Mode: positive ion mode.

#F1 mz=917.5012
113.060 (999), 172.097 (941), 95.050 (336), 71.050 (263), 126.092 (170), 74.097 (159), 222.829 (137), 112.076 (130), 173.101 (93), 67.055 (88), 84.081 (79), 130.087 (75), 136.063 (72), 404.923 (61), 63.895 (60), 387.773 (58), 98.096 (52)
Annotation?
Small ions: 172.097 C8H14NO3+, 130.087 C6H12NO2+, 126.092 C7H12NO+, 113.060 C6H9O2+, 112.076 C6H10NO+, 98.096 C6H12N+, 95.050 C6H7O+, 84.081 C5H10N+, 71.050 C4H7O+. Formula: undetermined. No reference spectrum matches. Observed at 9.4 min.

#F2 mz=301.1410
133.101 (999, C10H13+), 109.102 (749, C8H13+), 255.210 (745), 301.141 (711, C16H22NaO4+ precursor), 149.096 (622, C10H13O+), 173.133 (607, C13H17+), 95.086 (584, C7H11+), 147.117 (569, C11H15+), 123.117 (521, C9H15+), 107.086 (512, C8H11+), 187.112 (503, C13H15O+), 81.070 (475, C6H9+), 80.050 (468), 159.117 (459, C12H15+), 273.221 (456), 105.070 (414, C8H9+), 119.086 (409, C9H11+), 218.899 (408), 135.117 (403, C10H15+), 131.086 (401, C10H11+), 199.148 (397, C15H19+), 121.101 (372, C9H13+)
Best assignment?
Best ion formula, uncertain: C16H22NaO4+. Observed at 9.5 min.
Candidates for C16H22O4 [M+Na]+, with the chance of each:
  Dibutyl phthalate, CCCCOC(=O)c1ccccc1C(=O)OCCCC 21%
  Diisobutyl phthalate, CC(C)COC(=O)c1ccccc1C(=O)OCC(C)C 8%
  Dibutyl terephthalate, CCCCOC(=O)c1ccc(C(=O)OCCCC)cc1 6%
  not listed 65%

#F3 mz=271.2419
175.112 (999), 257.190 (870), 109.102 (398, C8H13+), 271.240 (380, C20H31+ precursor), 95.086 (316, C7H11+), 245.227 (312, C18H29+ (loss of C2H2)), 215.180 (290, C16H23+ (loss of C4H8)), 201.128 (272), 119.086 (253, C9H11+), 159.117 (253, C12H15+), 149.132 (251, C11H17+), 121.101 (246, C9H13+), 69.070 (243, C5H9+), 81.070 (237, C6H9+), 145.101 (218, C11H13+), 107.086 (211, C8H11+), 161.132 (209, C12H17+), 147.117 (208, C11H15+), 173.133 (193, C13H17+ (loss of C7H14)), 88.076 (192), 187.148 (177, C14H19+ (loss of C6H12)), 163.148 (176, C12H19+)
Annotation?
Best ion formula, uncertain: C20H31+. Observed at 9.5 min.

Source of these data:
Source given for the study: environmental samples
MS platform: Q Exactive HF
Preparation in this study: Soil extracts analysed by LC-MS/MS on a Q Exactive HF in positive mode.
Material: forest soil
Setting: forest
Method: positive mode LC-MS/MS, Q Exactive HF
Project: Tuebingen Forest Soil Meta-Metabolome
